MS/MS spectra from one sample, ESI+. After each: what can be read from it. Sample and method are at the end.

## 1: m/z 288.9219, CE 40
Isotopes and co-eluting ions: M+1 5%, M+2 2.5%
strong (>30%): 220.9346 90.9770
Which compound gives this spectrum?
Reads as inorganic or metal-containing ion. A better scan would help confirm this. Confidence 0.78. Retention 614 s.

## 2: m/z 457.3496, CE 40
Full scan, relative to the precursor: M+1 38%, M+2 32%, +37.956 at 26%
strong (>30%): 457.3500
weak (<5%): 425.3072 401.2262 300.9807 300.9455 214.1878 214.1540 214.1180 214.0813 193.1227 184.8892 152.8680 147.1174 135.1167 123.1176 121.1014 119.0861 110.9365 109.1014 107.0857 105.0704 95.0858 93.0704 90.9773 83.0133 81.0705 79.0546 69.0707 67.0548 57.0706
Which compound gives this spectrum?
Fragments with one fitting formula: 147.1174 C11H15+, 135.1167 C10H15+, 123.1176 C9H15+, 121.1014 C9H13+, 119.0861 C9H11+, 109.1014 C8H13+, 107.0857 C8H11+, 105.0704 C8H9+, 95.0858 C7H11+, 93.0704 C7H9+, 83.0133 C4H3O2+, 81.0705 C6H9+, 79.0546 C6H7+, 69.0707 C5H9+, 67.0548 C5H7+, 57.0706 C4H9+. Formula: undetermined. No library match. Retention 614 s.

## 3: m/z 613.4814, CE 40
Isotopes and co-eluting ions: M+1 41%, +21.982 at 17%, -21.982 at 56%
strong (>30%): 613.4818 [precursor]
medium (5-30%): 95.0861 [C7H11+] 81.0706 [C6H9+] 67.0550 [C5H7+]
weak (<5%): 595.4777 546.3511 545.3441 337.2716 335.2596 [C21H35O3+] 300.9809 300.9395 259.2055 [C18H27O+] 233.0776 161.1327 [C12H17+] 159.1172 [C12H15+] 149.1325 [C11H17+] 147.1174 [C11H15+] 145.1014 [C11H13+] 143.0851 [C11H11+] 135.1172 [C10H15+] 133.1012 [C10H13+] 131.0854 [C10H11+] 123.1170 [C9H15+] 121.1012 [C9H13+] 119.0856 [C9H11+] 109.1014 [C8H13+] 107.0860 [C8H11+] 105.0702 [C8H9+] 93.0701 [C7H9+] 91.0545 [C7H7+] 83.0862 [C6H11+] 79.0546 [C6H7+] 71.0861 [C5H11+] 69.0704 [C5H9+] 57.0707 [C4H9+] 55.0549 [C4H7+]
What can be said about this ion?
Ion C39H65O5+, likely [M+H]+ of C39H64O5; structure open. Class: Glycerolipids. A better scan would help confirm this. Confidence 0.91. Retention 617 s.

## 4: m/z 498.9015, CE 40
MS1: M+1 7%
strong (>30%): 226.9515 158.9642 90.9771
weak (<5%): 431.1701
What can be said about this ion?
Probably not a sample metabolite as such: salt cluster ion, C7H3O10F6Na6+. Confidence 0.96. Retention 617 s.

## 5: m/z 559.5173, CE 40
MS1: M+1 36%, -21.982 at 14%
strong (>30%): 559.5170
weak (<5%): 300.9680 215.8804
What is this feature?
The ion is C34H68N2NaO2+. This ion alone may not settle the call. Retention 617 s.

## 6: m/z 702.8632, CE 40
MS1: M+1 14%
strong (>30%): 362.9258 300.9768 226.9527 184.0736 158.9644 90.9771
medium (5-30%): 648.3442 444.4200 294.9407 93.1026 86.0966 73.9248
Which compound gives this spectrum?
Probably not a sample metabolite as such: salt cluster ion, C10O10F15Na6+. A better scan would help confirm this. Confidence 0.72. Retention 618 s.

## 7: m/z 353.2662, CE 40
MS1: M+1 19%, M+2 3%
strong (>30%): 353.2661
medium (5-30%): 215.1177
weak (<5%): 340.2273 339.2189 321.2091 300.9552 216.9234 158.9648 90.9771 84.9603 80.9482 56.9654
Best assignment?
Best ion formula, uncertain: C19H38NaO4+. A better scan would help confirm this. Retention 618 s.

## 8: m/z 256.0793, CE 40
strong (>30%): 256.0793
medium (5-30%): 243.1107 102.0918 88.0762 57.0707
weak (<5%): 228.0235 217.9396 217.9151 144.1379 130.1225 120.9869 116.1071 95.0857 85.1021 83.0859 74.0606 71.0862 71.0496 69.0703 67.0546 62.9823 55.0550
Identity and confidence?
Fragments with one fitting formula: 102.0918 C5H12NO+, 88.0762 C4H10NO+, 74.0606 C3H8NO+, 71.0862 C5H11+, 71.0496 C4H7O+, 69.0703 C5H9+, 67.0546 C5H7+, 57.0707 C4H9+, 55.0550 C4H7+. Formula candidates: C15H14NOS+ 0.46; C9H15NNaO6+ 0.37. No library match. The spectrum may be mixed. Retention 617 s.

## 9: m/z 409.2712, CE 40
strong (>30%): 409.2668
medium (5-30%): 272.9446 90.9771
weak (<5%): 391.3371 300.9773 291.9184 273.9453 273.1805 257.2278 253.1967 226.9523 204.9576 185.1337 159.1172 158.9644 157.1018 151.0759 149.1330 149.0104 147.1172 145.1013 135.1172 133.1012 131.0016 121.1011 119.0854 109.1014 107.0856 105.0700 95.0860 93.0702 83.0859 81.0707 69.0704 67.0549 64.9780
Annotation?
Fragments with one fitting formula: 159.1172 C12H15+, 149.1330 C11H17+, 147.1172 C11H15+, 145.1013 C11H13+, 135.1172 C10H15+, 133.1012 C10H13+, 121.1011 C9H13+, 119.0854 C9H11+, 109.1014 C8H13+, 107.0856 C8H11+, 105.0700 C8H9+, 95.0860 C7H11+, 93.0702 C7H9+, 83.0859 C6H11+, 81.0707 C6H9+, 69.0704 C5H9+, 67.0549 C5H7+. Formula: undetermined. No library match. The spectrum may be mixed. Retention 614 s.

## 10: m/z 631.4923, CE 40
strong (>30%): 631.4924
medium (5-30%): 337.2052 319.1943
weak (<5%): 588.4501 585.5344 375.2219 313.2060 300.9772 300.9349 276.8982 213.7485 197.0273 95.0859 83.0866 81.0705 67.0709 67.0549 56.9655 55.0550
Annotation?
The ion is C37H68NaO6+. A better scan would help confirm this. The spectrum may be mixed. Retention 616 s.

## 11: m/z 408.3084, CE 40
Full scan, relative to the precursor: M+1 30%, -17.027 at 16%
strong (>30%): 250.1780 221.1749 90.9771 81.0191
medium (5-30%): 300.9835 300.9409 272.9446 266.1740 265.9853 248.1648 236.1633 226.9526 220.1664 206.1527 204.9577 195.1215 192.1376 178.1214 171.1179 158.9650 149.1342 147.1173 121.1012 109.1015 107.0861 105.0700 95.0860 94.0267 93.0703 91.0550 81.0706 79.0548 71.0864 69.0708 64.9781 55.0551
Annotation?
Fragments with one fitting formula: 171.1179 C13H15+, 147.1173 C11H15+, 121.1012 C9H13+, 109.1015 C8H13+, 107.0861 C8H11+, 105.0700 C8H9+, 95.0860 C7H11+, 93.0703 C7H9+, 91.0550 C7H7+, 81.0706 C6H9+, 79.0548 C6H7+, 71.0864 C5H11+, 69.0708 C5H9+, 55.0551 C4H7+. Formula: undetermined. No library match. Retention 617 s.

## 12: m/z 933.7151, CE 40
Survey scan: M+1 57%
strong (>30%): 933.7145 [precursor]
medium (5-30%): 95.0861 [C7H11+] 81.0704 [C6H9+] 67.0549 [C5H7+]
weak (<5%): 653.4774 637.4800 [C39H66NaO5+] 518.5579 337.2327 335.2181 319.2245 [C18H32NaO3+] 300.9496 172.1561 135.1169 [C10H15+] 121.1012 [C9H13+] 119.0851 [C9H11+] 109.1015 [C8H13+] 107.0855 [C8H11+] 105.0701 [C8H9+] 93.0700 [C7H9+] 91.0546 [C7H7+] 83.0857 [C6H11+] 79.0545 [C6H7+] 69.0703 [C5H9+]
Which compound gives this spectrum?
Best ion formula, uncertain: C57H98NaO8+. Retention 614 s.

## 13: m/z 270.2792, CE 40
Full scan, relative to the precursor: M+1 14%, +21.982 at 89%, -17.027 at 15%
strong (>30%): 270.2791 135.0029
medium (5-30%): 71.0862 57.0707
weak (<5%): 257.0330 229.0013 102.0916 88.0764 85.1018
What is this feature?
Ion C17H36NO+, likely [M+H]+ of C17H35NO; structure open. Retention 616 s.

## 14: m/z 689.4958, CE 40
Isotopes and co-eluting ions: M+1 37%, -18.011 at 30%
strong (>30%): 689.4950 [precursor]
medium (5-30%): 353.2300 [C18H34NaO5+] 300.9639
weak (<5%): 635.5225 409.2565 [C21H38NaO6+] 337.2740 [C21H37O3+] 184.0751 133.1016 [C10H13+] 109.1015 [C8H13+] 95.0856 [C7H11+] 93.0710 [C7H9+] 81.0707 [C6H9+] 69.0706 [C5H9+] 67.0550 [C5H7+]
What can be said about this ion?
Ion C39H70NaO8+, likely [M+Na]+ of C39H70O8; structure open. Confidence 0.83. Retention 615 s.

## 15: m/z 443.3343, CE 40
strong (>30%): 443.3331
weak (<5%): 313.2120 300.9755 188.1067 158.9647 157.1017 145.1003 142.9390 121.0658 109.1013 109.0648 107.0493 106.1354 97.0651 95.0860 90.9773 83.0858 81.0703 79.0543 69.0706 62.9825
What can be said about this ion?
Fragments with one fitting formula: 157.1017 C12H13+, 121.0658 C8H9O+, 109.1013 C8H13+, 107.0493 C7H7O+, 97.0651 C6H9O+, 95.0860 C7H11+, 83.0858 C6H11+, 81.0703 C6H9+, 79.0543 C6H7+, 69.0706 C5H9+. Formula: undetermined. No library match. The spectrum may be mixed. Retention 616 s.

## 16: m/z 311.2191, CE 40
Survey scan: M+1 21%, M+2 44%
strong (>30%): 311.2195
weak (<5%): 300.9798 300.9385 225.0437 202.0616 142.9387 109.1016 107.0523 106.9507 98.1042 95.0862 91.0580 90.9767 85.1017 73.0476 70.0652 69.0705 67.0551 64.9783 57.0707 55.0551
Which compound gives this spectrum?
Fragments with one fitting formula: 109.1016 C8H13+, 95.0862 C7H11+, 85.1017 C6H13+, 70.0652 C4H8N+, 69.0705 C5H9+, 67.0551 C5H7+, 57.0707 C4H9+, 55.0551 C4H7+. Often a marker: 70.0652 (proline immonium); isomers are possible. Formula: undetermined. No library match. Retention 615 s.

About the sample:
Sample origin: Triticum aestivum
Instrument: Thermo Q Exactive HF-X Orbitrap
Run details: strain: Zhengmai 7698; method: positive polarity, C18; material: grain; extract: 80% methanol; cultivar: ZM7698; chromatography: Reversed phase; Thermo Hypersil GOLD C18 (100 x 2.1mm, 1.9um)
Dataset: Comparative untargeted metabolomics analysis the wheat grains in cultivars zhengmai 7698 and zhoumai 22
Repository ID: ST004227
